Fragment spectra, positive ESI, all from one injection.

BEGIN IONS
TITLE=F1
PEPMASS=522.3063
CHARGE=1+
74.0970 100 C4H12N+
57.0707 11 C4H9+
217.9739 11
END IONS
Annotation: Best ion formula, uncertain: C28H44NO8+. (p = 0.56). Retention 7.4 min.

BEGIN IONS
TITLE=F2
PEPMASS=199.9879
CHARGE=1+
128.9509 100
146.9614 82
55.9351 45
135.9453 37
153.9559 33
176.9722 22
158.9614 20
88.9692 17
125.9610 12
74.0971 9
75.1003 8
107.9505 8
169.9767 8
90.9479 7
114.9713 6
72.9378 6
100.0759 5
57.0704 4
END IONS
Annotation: Likely inorganic or metal-containing ion. (p = 0.80). Retention 7.4 min.

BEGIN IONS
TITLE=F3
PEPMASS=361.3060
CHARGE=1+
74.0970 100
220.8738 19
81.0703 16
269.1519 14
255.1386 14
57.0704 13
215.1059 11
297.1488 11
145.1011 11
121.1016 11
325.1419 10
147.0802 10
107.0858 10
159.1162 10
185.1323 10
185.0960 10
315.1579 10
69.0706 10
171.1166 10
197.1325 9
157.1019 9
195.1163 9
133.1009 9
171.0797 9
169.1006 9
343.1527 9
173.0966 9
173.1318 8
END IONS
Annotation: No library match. Ranked ion formulas (unconfirmed): C19H41N2O4+ (41% of fragment height). Low-mass fragments fit 157.1019 C12H13+, 145.1011 C11H13+, 121.1016 C9H13+, 107.0858 C8H11+, 81.0703 C6H9+, 74.0970 C4H12N+, 57.0704 C4H9+. Retention 7.4 min.

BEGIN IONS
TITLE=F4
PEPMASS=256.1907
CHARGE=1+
218.9502 100
163.1475 57 C12H19+ (loss of C2H7NO3)
245.1741 57
238.1796 52
86.0970 52 C5H12N+
224.1644 49 C13H22NO2+ (loss of CH4O)
88.0762 45 C4H10NO+
57.0705 37 C4H9+
83.0861 31 C6H11+
81.0705 28 C6H9+
139.0749 27 C8H11O2+
69.0708 27 C5H9+
70.0654 26 C4H8N+
121.1019 24 C9H13+
74.0969 23 C4H12N+
94.8586 22
68.0858 19
END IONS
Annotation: Best ion formula, uncertain: C14H26NO3+. (p = 0.68). Retention 7.4 min.
Candidates for C14H22O3 [M+NH4]+, with the chance of each: 2-(5-methyl-2-propan-2-ylcyclohexyl)oxy-2H-furan-5-one, CC1CCC(C(C)C)C(OC2C=CC(=O)O2)C1, p=11%; something else, p=89%

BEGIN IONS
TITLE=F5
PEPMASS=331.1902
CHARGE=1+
203.1066 100 C13H15O2+
331.1901 56 precursor
313.1787 16
285.1844 14
267.1740 13
59.0497 12 C3H7O+
271.1690 12 C18H23O2+ (loss of C2H4O2)
215.1062 11 C14H15O2+
157.1013 10 C12H13+
227.1429 10 C16H19O+
197.1320 10 C15H17+
285.1505 8
171.1163 8 C13H15+
229.1228 8 C15H17O2+
185.1320 8 C14H17+
159.1167 8 C12H15+
161.0959 8 C11H13O+
243.1369 7
267.1408 7
131.0856 7 C10H11+
239.1434 7 C17H19O+ (loss of C3H8O3)
185.0951 7
145.0647 7 C10H9O+
119.0856 7 C9H11+
211.1469 7
271.1355 7
225.1268 7
313.1420 6
END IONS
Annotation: Likely 15-Hydroxy-7-oxodehydroabietic acid, CC(C)(O)c1ccc2c(c1)C(=O)CC1C(C)(C(=O)O)CCCC21C or a close isomer (C20H26O4, [M+H]+). (p = 0.81). Retention 7.4 min.
Candidates for C20H26O4 [M+H]+, with the chance of each: 15-Hydroxy-7-oxodehydroabietic acid, CC(C)(O)c1ccc2c(c1)C(=O)CC1C(C)(C(=O)O)CCCC21C, p=50%; something else, p=50%

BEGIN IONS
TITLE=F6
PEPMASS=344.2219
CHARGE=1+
185.0961 100 C13H13O+
344.2229 50 precursor
74.0971 31 C4H12N+
98.0605 27 C5H8NO+
202.1226 23 C13H16NO+
157.1011 15 C12H13+
273.1633 14
123.0808 10 C8H11O+
291.1736 10
95.0858 6 C7H11+
159.1166 6 C12H15+
55.0549 6 C4H7+
57.0705 6 C4H9+
143.0854 5 C11H11+
218.2549 5
326.2128 4 C21H28NO2+ (loss of H2O)
258.1422 4
END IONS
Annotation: Best ion formula, uncertain: C21H30NO3+. (p = 0.85). Retention 7.4 min.

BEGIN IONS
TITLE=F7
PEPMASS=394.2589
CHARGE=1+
74.0970 100 C4H12N+
198.1487 14 C11H20NO2+
234.1076 11
57.0706 10 C4H9+
321.2128 7
170.1536 7 C10H20NO+
206.1117 7
225.0576 4
END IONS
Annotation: Best ion formula, uncertain: C22H36NO5+. (p = 0.69). Retention 7.5 min.

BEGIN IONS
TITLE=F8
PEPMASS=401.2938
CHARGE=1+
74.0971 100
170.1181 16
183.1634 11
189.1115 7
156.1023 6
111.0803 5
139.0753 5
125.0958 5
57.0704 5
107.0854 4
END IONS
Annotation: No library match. No confident formula. Low-mass fragments fit 170.1181 C9H16NO2+, 156.1023 C8H14NO2+, 74.0971 C4H12N+. Retention 7.5 min.

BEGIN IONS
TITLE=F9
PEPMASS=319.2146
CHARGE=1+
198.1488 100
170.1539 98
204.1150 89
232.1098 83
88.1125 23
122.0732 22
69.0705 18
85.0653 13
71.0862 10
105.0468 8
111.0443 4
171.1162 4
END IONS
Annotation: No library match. No confident formula. Low-mass fragments fit 170.1539 C10H20NO+, 88.1125 C5H14N+, 85.0653 C5H9O+, 71.0862 C5H11+. Retention 7.5 min.

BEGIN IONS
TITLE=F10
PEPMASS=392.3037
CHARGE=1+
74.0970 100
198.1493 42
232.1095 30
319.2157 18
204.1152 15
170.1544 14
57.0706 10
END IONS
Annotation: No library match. No confident formula. Low-mass fragments fit 170.1544 C10H20NO+, 74.0970 C4H12N+. Retention 7.5 min.

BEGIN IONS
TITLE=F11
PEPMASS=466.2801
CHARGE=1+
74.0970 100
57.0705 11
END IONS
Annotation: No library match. Ranked ion formulas (unconfirmed): C25H40NO7+ (49% of fragment height). Low-mass fragments fit 74.0970 C4H12N+. Retention 7.5 min.

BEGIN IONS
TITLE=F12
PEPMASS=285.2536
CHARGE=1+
198.1488 100 C11H20NO2+ (loss of C5H13N)
170.1538 87 C10H20NO+
88.1125 21 C5H14N+
71.0861 9 C5H11+
85.0653 6 C5H9O+
285.2537 5 precursor
197.1648 5 C11H21N2O+ (loss of C5H12O)
240.2319 5 C15H30NO+ (loss of CH3NO)
END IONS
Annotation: [M+H]+ of C16H32N2O2; best candidate, uncertain: N,N'-dipentylhexanediamide, CCCCCNC(=O)CCCCC(=O)NCCCCC. (p = 0.59). Retention 7.5 min.
Candidates for C16H32N2O2 [M+H]+, with the chance of each: N,N'-dipentylhexanediamide, CCCCCNC(=O)CCCCC(=O)NCCCCC, p=59%; N,N'-bis(3-methylbutyl)hexanediamide, CC(C)CCNC(=O)CCCCC(=O)NCCC(C)C, p=6%; something else, p=35%

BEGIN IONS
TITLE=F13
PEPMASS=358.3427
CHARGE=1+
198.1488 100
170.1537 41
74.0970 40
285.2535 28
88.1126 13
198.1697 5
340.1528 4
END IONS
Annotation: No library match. No confident formula. Low-mass fragments fit 88.1126 C5H14N+, 74.0970 C4H12N+. Retention 7.5 min.

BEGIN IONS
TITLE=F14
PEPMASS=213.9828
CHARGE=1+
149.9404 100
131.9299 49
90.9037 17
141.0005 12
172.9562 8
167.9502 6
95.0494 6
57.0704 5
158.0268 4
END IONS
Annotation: Likely inorganic or metal-containing ion. A better scan would help confirm this. (p = 0.78). Retention 7.5 min.

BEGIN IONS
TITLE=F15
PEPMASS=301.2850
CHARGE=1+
74.0971 100 C4H12N+
283.1676 13
241.1225 13
57.0706 13 C4H9+
171.1170 12
157.1012 11
255.1727 11
255.1393 10
211.1483 10
143.0865 9
197.1327 9
209.1314 9
213.1272 8
227.1064 8
213.1647 8
145.1005 8
199.1481 7
185.1322 7
169.1007 7
199.1108 7
227.1422 6
283.1325 6
211.1123 6
159.1166 6 C12H15+
195.1170 6
95.0859 6 C7H11+
181.1020 6
121.1013 6 C9H13+
END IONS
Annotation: Best ion formula, uncertain: C17H37N2O2+. A better scan would help confirm this. (p = 0.84). Retention 7.5 min.

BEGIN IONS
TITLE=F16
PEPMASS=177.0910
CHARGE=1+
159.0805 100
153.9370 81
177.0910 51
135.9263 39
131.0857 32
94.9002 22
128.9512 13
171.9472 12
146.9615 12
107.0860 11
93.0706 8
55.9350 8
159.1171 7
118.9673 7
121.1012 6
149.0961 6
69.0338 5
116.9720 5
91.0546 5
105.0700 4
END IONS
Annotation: Likely formula C11H12O2 ([M+H]+, ion C11H13O2+). Retention 7.5 min.

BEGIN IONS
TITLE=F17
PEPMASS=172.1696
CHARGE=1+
172.1695 100 precursor
116.1072 26 C6H14NO+ (loss of C4H8)
149.9404 26
130.1591 22 C8H20N+ (loss of C2H2O)
60.0451 13 C2H6NO+
90.9037 11
131.9299 10
57.0706 7 C4H9+
148.9771 6
74.0971 2 C4H12N+ (loss of C6H10O)
130.9666 2
167.9510 2
107.9509 2
89.9405 2
148.9434 2
89.9069 1
108.9141 1
125.9610 1
END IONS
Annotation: [M+H]+ of C10H21NO; best candidate, uncertain: N,N-Dibutylacetamide, CCCCN(CCCC)C(C)=O. (p = 0.64). Retention 7.5 min.
Candidates for C10H21NO [M+H]+, with the chance of each: N,N-Dibutylacetamide, CCCCN(CCCC)C(C)=O, p=64%; something else, p=36%

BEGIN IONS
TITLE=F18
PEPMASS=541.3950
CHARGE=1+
59.0498 100 C3H7O+
74.0971 26
117.0911 17 C6H13O2+
57.0342 7 C3H5O+
END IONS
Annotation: [M+H]+ of C27H56O10, probably PPG (9), CC(O)COC(C)COC(C)COC(C)COC(C)COC(C)COC(C)COC(C)COC(C)CO. Likely class: Organooxygen compounds. (p = 0.72). Retention 7.6 min.
Candidates for C27H56O10 [M+H]+, with the chance of each: PPG (9), CC(O)COC(C)COC(C)COC(C)COC(C)COC(C)COC(C)COC(C)COC(C)CO, p=72%; something else, p=28%

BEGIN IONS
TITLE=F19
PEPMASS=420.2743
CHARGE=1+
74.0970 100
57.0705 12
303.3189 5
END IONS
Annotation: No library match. Ranked ion formulas (unconfirmed): C24H38NO5+ (44% of fragment height). Low-mass fragments fit 74.0970 C4H12N+. Retention 7.6 min.

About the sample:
Source given for the study: environmental samples
Mass spectrometer: Q Exactive
Preparation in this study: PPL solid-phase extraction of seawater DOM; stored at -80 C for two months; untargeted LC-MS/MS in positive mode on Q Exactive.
Method: LC-MS/MS positive mode, Q Exactive
Material: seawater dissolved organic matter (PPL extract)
Setting: shipboard incubation experiment
Data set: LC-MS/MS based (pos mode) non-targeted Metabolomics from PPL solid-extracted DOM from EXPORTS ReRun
